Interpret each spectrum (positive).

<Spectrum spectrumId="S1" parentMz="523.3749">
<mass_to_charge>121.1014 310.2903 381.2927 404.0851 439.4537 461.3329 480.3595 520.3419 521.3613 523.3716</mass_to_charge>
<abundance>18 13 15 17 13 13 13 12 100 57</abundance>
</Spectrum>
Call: Tentative composition C32H52NaO4+. This scan alone may not settle the call. Eluted at 12.5 min.

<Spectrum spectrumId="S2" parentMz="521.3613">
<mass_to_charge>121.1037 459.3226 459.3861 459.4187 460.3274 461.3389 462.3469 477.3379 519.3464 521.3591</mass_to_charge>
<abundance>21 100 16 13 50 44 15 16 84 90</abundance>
<ion>"" "" "" "" "" "C30H46NaO2+ loss of C2H4O2" "" "" "" "precursor"</ion>
</Spectrum>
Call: Tentative composition C32H50NaO4+. This scan alone may not settle the call. Estimated probability 0.70. Eluted at 12.8 min.

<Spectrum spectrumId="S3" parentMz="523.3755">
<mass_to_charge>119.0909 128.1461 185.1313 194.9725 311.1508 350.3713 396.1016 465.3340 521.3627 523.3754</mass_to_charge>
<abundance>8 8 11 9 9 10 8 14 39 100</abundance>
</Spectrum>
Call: Tentative composition C32H52NaO4+. This scan alone may not settle the call. Eluted at 12.4 min.

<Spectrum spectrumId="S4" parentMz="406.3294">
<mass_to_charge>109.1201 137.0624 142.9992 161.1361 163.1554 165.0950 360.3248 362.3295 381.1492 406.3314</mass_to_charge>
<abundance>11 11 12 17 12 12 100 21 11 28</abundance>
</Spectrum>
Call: Tentative composition C25H44NO3+. This scan alone may not settle the call. Much of the strong signal is not assigned to this ion. Eluted at 12.6 min.

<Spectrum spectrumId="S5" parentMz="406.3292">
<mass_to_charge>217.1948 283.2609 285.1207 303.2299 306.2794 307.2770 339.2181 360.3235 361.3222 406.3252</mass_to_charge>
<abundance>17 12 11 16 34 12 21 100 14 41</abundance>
<ion>"C16H25+" "C18H35O2+" "" "C20H31O2+" "C20H36NO+" "" "" "C24H42NO+ loss of CH2O2" "" ""</ion>
</Spectrum>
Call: Tentative composition C25H44NO3+. This scan alone may not settle the call. Estimated probability 0.78. Eluted at 12.5 min.

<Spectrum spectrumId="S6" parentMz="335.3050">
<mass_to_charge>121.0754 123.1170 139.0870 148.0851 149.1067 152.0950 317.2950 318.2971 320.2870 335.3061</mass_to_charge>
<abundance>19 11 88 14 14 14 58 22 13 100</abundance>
<ion>"C7H9N2+" "C9H15+" "C7H11N2O+" "" "C9H13N2+" "" "C21H37N2+ loss of H2O" "" "" "precursor"</ion>
</Spectrum>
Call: Tentative composition C21H39N2O+. Estimated probability 0.64. Eluted at 12.8 min.

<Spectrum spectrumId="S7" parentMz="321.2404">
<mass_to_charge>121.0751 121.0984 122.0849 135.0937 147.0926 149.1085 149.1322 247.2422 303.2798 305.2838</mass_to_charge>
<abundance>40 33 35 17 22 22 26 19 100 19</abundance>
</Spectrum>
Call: By mass alone: 149.1322 C11H17+, 121.0751 C7H9N2+. No confident formula. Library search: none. Eluted at 12.6 min.

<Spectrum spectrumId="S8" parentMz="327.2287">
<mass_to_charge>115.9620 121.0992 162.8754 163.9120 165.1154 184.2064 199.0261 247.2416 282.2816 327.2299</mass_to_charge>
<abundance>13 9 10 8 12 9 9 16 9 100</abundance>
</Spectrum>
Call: Tentative composition C20H32NaO2+. Eluted at 12.7 min.

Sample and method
Listed for the study as a whole: Homo sapiens, Rattus norvegicus
Instrument: maXis
Preparation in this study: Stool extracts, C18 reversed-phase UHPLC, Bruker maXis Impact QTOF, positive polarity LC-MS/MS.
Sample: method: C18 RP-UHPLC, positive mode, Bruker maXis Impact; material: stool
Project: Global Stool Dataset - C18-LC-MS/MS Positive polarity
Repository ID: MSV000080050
